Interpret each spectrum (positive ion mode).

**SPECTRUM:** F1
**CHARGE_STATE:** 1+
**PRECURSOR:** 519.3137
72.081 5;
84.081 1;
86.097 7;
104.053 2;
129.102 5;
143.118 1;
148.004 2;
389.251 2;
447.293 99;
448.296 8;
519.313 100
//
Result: [M+Na]+ of C24H48O10; best candidate, uncertain: CCCCCCCOCCOCCOCCOCCOCCOCCOCCOCCC(=O)O. It comes off at 275 s.
Peak assignments: 447.293 C21H44NaO8+ (C3H4O2 lost); 519.313 precursor
Structure candidates for C24H48O10 [M+Na]+, most likely first: CCCCCCCOCCOCCOCCOCCOCCOCCOCCOCCC(=O)O, p=0.61; not listed, p=0.39

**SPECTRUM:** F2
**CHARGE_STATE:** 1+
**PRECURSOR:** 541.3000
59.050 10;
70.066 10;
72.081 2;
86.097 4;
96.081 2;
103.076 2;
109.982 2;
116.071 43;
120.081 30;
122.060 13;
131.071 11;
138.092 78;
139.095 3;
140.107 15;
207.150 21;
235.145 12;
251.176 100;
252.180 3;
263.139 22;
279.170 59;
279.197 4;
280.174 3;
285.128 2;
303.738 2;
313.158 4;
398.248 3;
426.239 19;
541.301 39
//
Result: C29H41N4O6+; most likely C29H40N4O6 as [M+H]+. No structure assigned. It comes off at 278 s.
Peak assignments: 59.050 C3H7O+; 70.066 C4H8N+; 86.097 C5H12N+; 116.071 C5H10NO2+; 120.081 C8H10N+; 122.060 C7H8NO+; 131.071 C6H11O3+; 138.092 C8H12NO+; 140.107 C8H14NO+; 207.150 C12H19N2O+; 235.145 C13H19N2O2+; 251.176 C14H23N2O2+; 263.139 C14H19N2O3+; 279.170 C15H23N2O3+; 426.239 C24H32N3O4+; 541.301 precursor

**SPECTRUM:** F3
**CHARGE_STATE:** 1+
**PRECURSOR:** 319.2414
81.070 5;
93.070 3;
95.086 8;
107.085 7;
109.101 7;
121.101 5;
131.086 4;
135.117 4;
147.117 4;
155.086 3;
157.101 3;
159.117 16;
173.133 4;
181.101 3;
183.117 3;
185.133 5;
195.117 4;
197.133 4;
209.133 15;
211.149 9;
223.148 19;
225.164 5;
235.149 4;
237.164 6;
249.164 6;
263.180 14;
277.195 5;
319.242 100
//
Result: Tentative composition C24H31+. It comes off at 265 s.
Peak assignments: 81.070 C6H9+; 93.070 C7H9+; 95.086 C7H11+; 107.085 C8H11+; 109.101 C8H13+; 121.101 C9H13+; 131.086 C10H11+; 135.117 C10H15+; 147.117 C11H15+; 155.086 C12H11+; 157.101 C12H13+; 159.117 C12H15+; 173.133 C13H17+; 181.101 C14H13+; 183.117 C14H15+; 185.133 C14H17+; 195.117 C15H15+; 197.133 C15H17+; 209.133 C16H17+; 211.149 C16H19+; 223.148 C17H19+ (C7H12 lost); 225.164 C17H21+ (C7H10 lost); 235.149 C18H19+ (C6H12 lost); 237.164 C18H21+ (C6H10 lost); 249.164 C19H21+ (C5H10 lost); 263.180 C20H23+ (C4H8 lost); 277.195 C21H25+ (C3H6 lost); 319.242 precursor

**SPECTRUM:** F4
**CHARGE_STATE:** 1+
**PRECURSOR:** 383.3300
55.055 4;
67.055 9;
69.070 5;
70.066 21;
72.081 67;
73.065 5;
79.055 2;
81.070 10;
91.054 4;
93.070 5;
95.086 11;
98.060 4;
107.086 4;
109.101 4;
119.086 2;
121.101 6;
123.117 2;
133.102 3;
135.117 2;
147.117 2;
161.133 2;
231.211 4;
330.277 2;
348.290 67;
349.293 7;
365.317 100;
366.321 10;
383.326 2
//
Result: Low-mass fragments fit 121.101 C9H13+, 95.086 C7H11+, 93.070 C7H9+, 81.070 C6H9+, 72.081 C4H10N+, 70.066 C4H8N+, 67.055 C5H7+. It comes off at 272 s.

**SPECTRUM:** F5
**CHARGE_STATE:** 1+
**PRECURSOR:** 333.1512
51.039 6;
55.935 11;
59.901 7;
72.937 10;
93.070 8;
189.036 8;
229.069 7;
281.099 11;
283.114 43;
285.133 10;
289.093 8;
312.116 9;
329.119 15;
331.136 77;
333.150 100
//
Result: Low-mass fragments fit 93.070 C7H9+. Tentative formulas, best first: C19H25O3S+ (53% of fragment height). It comes off at 287 s.

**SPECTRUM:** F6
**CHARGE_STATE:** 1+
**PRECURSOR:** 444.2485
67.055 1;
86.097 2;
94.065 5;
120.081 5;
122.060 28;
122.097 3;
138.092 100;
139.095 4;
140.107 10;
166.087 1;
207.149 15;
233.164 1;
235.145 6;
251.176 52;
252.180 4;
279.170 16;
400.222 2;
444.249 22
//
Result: Low-mass fragments fit 140.107 C8H14NO+, 138.092 C8H12NO+, 122.060 C7H8NO+, 94.065 C6H8N+. Tentative formulas, best first: C24H34N3O5+ (96% of fragment height). It comes off at 279 s.

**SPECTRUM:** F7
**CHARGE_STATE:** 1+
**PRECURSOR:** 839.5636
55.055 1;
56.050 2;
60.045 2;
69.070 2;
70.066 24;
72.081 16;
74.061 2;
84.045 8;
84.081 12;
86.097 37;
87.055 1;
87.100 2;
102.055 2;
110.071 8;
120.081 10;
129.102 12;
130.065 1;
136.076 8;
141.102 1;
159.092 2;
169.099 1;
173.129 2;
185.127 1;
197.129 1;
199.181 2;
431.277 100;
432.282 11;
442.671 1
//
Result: Low-mass fragments fit 136.076 C8H10NO+, 129.102 C6H13N2O+, 120.081 C8H10N+, 110.071 C5H8N3+, 86.097 C5H12N+, 84.081 C5H10N+, 84.045 C4H6NO+, 72.081 C4H10N+, 70.066 C4H8N+. It comes off at 269 s.

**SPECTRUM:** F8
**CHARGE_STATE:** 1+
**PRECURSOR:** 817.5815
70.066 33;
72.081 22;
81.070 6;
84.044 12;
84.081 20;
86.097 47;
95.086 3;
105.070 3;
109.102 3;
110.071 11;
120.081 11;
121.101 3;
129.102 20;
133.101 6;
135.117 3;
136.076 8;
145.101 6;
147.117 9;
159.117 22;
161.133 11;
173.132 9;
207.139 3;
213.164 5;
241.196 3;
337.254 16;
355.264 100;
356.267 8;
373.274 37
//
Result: Low-mass fragments fit 173.132 C13H17+, 161.133 C12H17+, 159.117 C12H15+, 147.117 C11H15+, 145.101 C11H13+, 136.076 C8H10NO+, 133.101 C10H13+, 129.102 C6H13N2O+, 120.081 C8H10N+, 110.071 C5H8N3+, 86.097 C5H12N+, 84.081 C5H10N+, 84.044 C4H6NO+, 81.070 C6H9+, 72.081 C4H10N+, 70.066 C4H8N+. It comes off at 268 s.

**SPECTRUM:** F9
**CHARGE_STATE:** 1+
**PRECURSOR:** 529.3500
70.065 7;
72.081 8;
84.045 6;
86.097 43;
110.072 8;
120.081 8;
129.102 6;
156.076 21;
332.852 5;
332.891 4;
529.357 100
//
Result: Low-mass fragments fit 156.076 C6H10N3O2+, 129.102 C6H13N2O+, 120.081 C8H10N+, 86.097 C5H12N+, 84.045 C4H6NO+, 72.081 C4H10N+, 70.065 C4H8N+. Tentative formulas, best first: C28H45N6O4+ (86% of fragment height). It comes off at 262 s.

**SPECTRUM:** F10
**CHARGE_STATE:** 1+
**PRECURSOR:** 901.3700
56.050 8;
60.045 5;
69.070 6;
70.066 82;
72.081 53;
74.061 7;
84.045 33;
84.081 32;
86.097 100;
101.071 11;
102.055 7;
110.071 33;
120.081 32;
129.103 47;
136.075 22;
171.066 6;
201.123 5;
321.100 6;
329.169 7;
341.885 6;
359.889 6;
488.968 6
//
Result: Low-mass fragments fit 129.103 C6H13N2O+, 120.081 C8H10N+, 110.071 C5H8N3+, 102.055 C4H8NO2+, 101.071 C4H9N2O+, 86.097 C5H12N+, 84.081 C5H10N+, 84.045 C4H6NO+, 74.061 C3H8NO+, 72.081 C4H10N+, 70.066 C4H8N+, 69.070 C5H9+, 60.045 C2H6NO+, 56.050 C3H6N+. It comes off at 263 s.

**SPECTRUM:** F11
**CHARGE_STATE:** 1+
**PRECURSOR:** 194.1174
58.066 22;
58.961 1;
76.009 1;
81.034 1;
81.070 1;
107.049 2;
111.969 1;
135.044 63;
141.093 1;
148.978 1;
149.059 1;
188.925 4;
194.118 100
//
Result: [M]+ of C11H16NO2; best candidate, uncertain: (4-carboxyphenyl)methyl-trimethylazanium, C[N+](C)(C)Cc1ccc(C(=O)O)cc1. It comes off at 292 s.
Peak assignments: 58.066 C3H8N+; 135.044 C8H7O2+ (C3H9N lost); 194.118 precursor
Structure candidates for C11H16NO2 [M]+, most likely first: (4-carboxyphenyl)methyl-trimethylazanium, C[N+](C)(C)Cc1ccc(C(=O)O)cc1, p=0.58; (3-carboxyphenyl)methyl-trimethylazanium, C[N+](C)(C)Cc1cccc(C(=O)O)c1, p=0.06; not listed, p=0.36

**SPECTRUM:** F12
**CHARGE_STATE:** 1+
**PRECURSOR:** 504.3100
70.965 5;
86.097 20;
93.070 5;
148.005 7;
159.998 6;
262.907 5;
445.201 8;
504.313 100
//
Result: Low-mass fragments fit 93.070 C7H9+, 86.097 C5H12N+. It comes off at 280 s.

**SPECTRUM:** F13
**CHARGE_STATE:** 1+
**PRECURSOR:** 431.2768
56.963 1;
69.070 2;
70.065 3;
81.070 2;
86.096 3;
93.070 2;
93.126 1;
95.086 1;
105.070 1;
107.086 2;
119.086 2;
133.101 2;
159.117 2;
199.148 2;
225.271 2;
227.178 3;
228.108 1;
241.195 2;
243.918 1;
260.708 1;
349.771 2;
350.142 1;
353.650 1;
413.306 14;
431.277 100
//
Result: Low-mass fragments fit 159.117 C12H15+, 133.101 C10H13+, 119.086 C9H11+, 107.086 C8H11+, 105.070 C8H9+, 95.086 C7H11+, 93.070 C7H9+, 86.096 C5H12N+, 81.070 C6H9+, 70.065 C4H8N+, 69.070 C5H9+. It comes off at 265 s.

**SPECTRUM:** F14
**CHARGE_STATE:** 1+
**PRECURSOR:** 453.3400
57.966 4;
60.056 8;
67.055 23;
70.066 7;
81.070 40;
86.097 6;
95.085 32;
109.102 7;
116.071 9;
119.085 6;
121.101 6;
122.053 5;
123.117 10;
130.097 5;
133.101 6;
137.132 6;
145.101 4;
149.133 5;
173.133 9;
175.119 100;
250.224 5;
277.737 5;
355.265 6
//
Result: Low-mass fragments fit 173.133 C13H17+, 137.132 C10H17+, 133.101 C10H13+, 123.117 C9H15+, 121.101 C9H13+, 119.085 C9H11+, 116.071 C5H10NO2+, 109.102 C8H13+, 95.085 C7H11+, 86.097 C5H12N+, 81.070 C6H9+, 70.066 C4H8N+, 67.055 C5H7+. It comes off at 262 s.

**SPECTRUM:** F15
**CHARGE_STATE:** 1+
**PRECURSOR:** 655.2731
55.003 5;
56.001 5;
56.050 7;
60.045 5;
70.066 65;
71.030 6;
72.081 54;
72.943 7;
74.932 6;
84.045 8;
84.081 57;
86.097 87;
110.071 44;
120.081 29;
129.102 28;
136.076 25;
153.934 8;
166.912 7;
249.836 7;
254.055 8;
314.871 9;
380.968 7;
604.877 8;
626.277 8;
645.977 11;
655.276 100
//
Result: Tentative composition C36H39N4O8+. This scan alone may not settle the call. It comes off at 287 s.
Peak assignments: 56.050 C3H6N+; 60.045 C2H6NO+; 70.066 C4H8N+; 72.081 C4H10N+; 84.045 C4H6NO+; 84.081 C5H10N+; 86.097 C5H12N+; 110.071 C5H8N3+; 120.081 C8H10N+; 129.102 C6H13N2O+; 136.076 C8H10NO+; 655.276 precursor

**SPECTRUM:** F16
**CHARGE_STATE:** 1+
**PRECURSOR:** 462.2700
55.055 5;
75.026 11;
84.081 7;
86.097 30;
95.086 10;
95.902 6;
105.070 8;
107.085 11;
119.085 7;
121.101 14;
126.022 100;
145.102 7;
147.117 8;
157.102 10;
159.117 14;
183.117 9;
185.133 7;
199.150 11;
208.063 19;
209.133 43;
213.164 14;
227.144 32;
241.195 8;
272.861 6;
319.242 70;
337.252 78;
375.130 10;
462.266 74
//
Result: Tentative composition C26H40NO4S+. It comes off at 284 s.
Peak assignments: 75.026 C3H7S+; 84.081 C5H10N+; 86.097 C5H12N+; 95.086 C7H11+; 105.070 C8H9+; 107.085 C8H11+; 119.085 C9H11+; 121.101 C9H13+; 126.022 C2H8NO3S+; 145.102 C11H13+; 147.117 C11H15+; 157.102 C12H13+; 159.117 C12H15+; 183.117 C14H15+; 185.133 C14H17+; 209.133 C16H17+; 213.164 C16H21+; 227.144 C16H19O+; 241.195 C18H25+; 319.242 C24H31+; 337.252 C24H33O+; 462.266 precursor

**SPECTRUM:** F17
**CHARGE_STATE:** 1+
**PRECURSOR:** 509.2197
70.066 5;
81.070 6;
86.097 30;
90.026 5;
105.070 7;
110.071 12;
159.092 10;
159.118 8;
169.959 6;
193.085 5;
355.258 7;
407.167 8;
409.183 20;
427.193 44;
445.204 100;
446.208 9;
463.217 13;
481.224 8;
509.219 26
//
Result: Neutral losses: CH2O2 + H2O to 445.204. Low-mass fragments fit 159.092 C10H11N2+, 110.071 C5H8N3+, 105.070 C8H9+, 86.097 C5H12N+, 81.070 C6H9+, 70.066 C4H8N+. It comes off at 279 s.

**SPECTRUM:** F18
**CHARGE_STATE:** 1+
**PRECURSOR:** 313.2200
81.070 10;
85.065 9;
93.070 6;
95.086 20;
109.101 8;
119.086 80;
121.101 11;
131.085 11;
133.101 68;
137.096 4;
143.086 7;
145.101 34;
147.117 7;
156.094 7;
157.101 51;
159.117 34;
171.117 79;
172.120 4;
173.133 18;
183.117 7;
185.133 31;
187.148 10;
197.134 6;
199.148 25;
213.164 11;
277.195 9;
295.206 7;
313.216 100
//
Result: Low-mass fragments fit 121.101 C9H13+, 109.101 C8H13+, 95.086 C7H11+, 93.070 C7H9+, 85.065 C5H9O+, 81.070 C6H9+. Tentative formulas, best first: C18H33O2S+ (83% of fragment height). It comes off at 266 s.

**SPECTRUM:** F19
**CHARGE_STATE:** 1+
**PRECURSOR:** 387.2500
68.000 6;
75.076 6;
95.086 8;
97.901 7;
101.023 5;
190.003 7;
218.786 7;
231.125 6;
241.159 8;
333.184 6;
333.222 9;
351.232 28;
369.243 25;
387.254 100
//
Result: Low-mass fragments fit 101.023 C4H5O3+, 95.086 C7H11+. It comes off at 265 s.

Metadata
Species: Mus musculus
Instrument: Q Exactive
Preparation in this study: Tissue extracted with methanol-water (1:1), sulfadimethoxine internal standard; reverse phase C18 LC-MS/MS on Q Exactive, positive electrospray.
This injection: extract: methanol-water (1:1); method: reverse phase C18, positive ESI, Q Exactive
Dataset: ABX 3D Mouse Plates 1-16
Repository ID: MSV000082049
